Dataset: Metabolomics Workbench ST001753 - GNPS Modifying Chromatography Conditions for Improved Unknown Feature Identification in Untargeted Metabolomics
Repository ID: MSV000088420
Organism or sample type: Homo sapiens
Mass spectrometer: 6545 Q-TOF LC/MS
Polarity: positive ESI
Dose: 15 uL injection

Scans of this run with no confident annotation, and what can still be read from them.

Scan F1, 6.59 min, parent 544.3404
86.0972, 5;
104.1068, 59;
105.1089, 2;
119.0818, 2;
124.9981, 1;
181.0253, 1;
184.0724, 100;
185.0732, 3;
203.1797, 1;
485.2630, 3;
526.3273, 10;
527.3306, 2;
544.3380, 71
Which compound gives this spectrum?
Tentatively the lipid LPC 20:4 (C28H50NO7P, [M+H]+). (p = 0.60).
Assigned peaks: 86.0972 C5H12N+ | 104.1068 C5H14NO+ | 184.0724 C5H15NO4P+ | 526.3273 C28H49NO6P+ loss of H2O | 544.3380 C28H51NO7P+ (precursor)

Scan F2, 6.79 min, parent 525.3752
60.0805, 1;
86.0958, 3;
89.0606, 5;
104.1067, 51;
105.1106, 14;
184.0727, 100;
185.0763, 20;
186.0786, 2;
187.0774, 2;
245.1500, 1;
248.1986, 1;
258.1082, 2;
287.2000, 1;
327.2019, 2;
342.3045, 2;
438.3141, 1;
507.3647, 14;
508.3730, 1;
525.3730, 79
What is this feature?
Composition C26H55NO7P+; not identified further. Likely class: Glycerophospholipids. The selected precursor is its M+1 isotope peak. (p = 0.98)

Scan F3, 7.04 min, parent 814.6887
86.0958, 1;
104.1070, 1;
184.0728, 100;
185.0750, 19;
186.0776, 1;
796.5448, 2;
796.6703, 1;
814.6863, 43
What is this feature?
Probably SM 42:2;O2, C47H93N2O6P, as [M+H]+. The selected precursor is its M+1 isotope peak. (p = 0.88)

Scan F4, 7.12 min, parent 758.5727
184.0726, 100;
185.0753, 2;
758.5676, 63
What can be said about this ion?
Probably PC 34:2, C42H80NO8P, as [M+H]+. (p = 0.84).
Assigned peaks: 184.0726 C5H15NO4P+ | 758.5676 C42H81NO8P+ (precursor)

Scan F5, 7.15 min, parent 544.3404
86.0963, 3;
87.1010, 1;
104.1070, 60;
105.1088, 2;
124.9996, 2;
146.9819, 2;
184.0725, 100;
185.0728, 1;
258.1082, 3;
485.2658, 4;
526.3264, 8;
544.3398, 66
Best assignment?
Tentatively the lipid LPC 20:4 (C28H50NO7P, [M+H]+). (p = 0.60).
Assigned peaks: 104.1070 C5H14NO+ | 184.0725 C5H15NO4P+ | 526.3264 C28H49NO6P+ loss of H2O | 544.3398 C28H51NO7P+ (precursor)

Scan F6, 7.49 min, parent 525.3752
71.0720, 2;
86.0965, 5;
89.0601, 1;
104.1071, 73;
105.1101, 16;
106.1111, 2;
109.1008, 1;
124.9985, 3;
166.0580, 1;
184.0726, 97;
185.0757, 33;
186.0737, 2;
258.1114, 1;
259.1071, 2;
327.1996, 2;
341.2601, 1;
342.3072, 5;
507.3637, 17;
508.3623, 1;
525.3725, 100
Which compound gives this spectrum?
Composition C26H55NO7P+; not identified further. The selected precursor is its M+1 isotope peak. (p = 0.98)

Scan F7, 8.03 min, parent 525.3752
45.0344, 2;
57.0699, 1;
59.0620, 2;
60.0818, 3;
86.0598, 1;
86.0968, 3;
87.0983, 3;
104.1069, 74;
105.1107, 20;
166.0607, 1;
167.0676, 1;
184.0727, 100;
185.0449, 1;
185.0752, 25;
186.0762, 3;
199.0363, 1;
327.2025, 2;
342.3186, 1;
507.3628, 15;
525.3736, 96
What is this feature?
Composition C26H55NO7P+; not identified further. The selected precursor is its M+1 isotope peak. (p = 0.98)

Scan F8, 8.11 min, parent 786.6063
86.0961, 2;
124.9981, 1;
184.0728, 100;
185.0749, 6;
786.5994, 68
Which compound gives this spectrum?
Ion formula probably C44H85NO8P+. A better scan would help confirm this. (p = 0.63).
Assigned peaks: 184.0728 C5H15NO4P+ | 786.5994 C44H85NO8P+ (precursor)

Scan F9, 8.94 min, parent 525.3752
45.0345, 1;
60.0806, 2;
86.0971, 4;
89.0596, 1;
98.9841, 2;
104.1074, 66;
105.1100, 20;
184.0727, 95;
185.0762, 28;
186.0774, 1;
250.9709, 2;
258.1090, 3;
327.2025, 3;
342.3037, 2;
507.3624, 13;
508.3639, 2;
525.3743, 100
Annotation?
Composition C26H55NO7P+; not identified further. The selected precursor is its M+1 isotope peak. (p = 0.98)

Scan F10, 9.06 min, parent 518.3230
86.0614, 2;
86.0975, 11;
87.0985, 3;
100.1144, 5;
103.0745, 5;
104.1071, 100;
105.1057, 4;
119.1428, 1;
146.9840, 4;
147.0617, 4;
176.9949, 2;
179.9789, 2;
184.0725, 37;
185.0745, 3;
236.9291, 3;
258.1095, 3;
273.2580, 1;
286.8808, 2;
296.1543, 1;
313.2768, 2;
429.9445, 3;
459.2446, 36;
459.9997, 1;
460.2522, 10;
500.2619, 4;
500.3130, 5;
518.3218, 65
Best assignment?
Probably LPC 16:0, C24H50NO7P, as [M+Na]+. Another ion of the same compound would help confirm this. (p = 0.84).
Assigned peaks: 103.0745 C5H11O2+ | 104.1071 C5H14NO+ | 500.3130 C24H48NNaO6P+ loss of H2O | 518.3218 C24H50NNaO7P+ (precursor)

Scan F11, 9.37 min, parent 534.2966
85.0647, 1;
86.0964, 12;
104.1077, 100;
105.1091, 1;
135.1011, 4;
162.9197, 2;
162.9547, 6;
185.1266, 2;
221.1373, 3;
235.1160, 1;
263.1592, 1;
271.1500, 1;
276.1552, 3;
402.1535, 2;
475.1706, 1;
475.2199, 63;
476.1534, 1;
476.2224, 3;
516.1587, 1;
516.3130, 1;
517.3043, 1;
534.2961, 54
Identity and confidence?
Probably LPC 16:0, C24H50NO7P, as [M+K]+. A better scan would help confirm this. (p = 0.78).
Assigned peaks: 86.0964 C5H12N+ | 104.1077 C5H14NO+ | 135.1011 C6H15O3+ | 162.9547 C2H5KO4P+ | 475.2199 C21H41KO7P+ loss of C3H9N | 534.2961 C24H50KNO7P+ (precursor)

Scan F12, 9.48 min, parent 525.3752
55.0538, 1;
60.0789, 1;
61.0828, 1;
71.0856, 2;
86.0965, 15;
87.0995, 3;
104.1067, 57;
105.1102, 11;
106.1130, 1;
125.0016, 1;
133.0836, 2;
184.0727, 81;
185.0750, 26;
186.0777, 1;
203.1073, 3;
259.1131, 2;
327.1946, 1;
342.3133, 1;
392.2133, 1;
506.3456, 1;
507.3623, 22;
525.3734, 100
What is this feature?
Composition C26H55NO7P+; not identified further. The selected precursor is its M+1 isotope peak. (p = 0.98)

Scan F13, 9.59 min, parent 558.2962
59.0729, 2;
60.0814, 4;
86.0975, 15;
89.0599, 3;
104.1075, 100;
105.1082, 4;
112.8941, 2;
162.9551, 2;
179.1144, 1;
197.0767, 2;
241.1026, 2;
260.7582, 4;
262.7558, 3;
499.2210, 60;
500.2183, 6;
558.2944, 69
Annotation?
Tentatively the lipid LPC 18:2 (C26H50NO7P, [M+K]+). (p = 0.57).
Assigned peaks: 60.0814 C3H10N+ | 104.1075 C5H14NO+ | 499.2210 C23H41KO7P+ loss of C3H9N | 500.2183 C22H40KNO7P+ loss of C4H10 | 558.2944 C26H50KNO7P+ (precursor)

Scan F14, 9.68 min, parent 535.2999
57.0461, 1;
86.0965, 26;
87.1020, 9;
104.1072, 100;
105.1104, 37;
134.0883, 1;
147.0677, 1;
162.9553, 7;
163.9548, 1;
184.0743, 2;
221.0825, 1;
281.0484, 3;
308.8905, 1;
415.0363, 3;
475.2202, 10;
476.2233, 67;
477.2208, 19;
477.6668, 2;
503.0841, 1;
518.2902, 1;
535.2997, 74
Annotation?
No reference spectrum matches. No formula scored well. Mass differences fit C3H9N to 476.2233. By mass alone: 104.1072 C5H14NO+, 86.0965 C5H12N+. Commonly read as 104.1072 (choline), though other structures fit.

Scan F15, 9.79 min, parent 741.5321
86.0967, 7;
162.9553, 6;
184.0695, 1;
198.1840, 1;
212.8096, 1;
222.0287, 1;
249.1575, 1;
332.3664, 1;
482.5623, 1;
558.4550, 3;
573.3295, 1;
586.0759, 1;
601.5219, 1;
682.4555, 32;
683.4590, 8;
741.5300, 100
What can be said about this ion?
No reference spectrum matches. No formula scored well. Mass differences fit C3H9N to 682.4555. By mass alone: 86.0967 C5H12N+. Commonly read as 86.0967 (leucine or isoleucine immonium), though other structures fit.

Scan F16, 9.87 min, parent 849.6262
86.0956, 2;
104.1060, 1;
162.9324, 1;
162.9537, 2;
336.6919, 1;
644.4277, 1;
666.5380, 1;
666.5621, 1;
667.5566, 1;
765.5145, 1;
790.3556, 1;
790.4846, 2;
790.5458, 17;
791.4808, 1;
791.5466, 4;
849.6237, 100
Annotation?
Probably SM 42:3;O2, C47H91N2O6P, as [M+K]+. Another ion of the same compound would help confirm this. (p = 0.81).
Assigned peaks: 86.0956 C5H12N+ | 104.1060 C5H14NO+ | 790.5458 C44H82KNO6P+ loss of C3H9N | 849.6237 C47H91KN2O6P+ (precursor)
